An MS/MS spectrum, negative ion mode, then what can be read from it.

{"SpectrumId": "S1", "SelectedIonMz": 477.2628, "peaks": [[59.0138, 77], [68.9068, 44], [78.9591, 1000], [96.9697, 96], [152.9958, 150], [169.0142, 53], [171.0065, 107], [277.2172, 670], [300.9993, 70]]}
Ranked ion formulas (unconfirmed): C23H42O8P- (88% of fragment height). The first would be C23H43O8P as [M-H]-. Assuming C23H42O8P-: fragment formulas: 277.2172 C18H29O2-, 171.0065 C3H8O6P-, 169.0142 C7H5O5-, 152.9958 C3H6O5P-, 96.9697 H2O4P-, 78.9591 O3P-, 59.0138 C2H3O2-. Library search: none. Collision energy 27.5.

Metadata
Species named by the depositors: Punica granatum
Instrument: Q Exactive
Title: Reference metabolome of Punica granatum, several tissues, redundant spectra removed
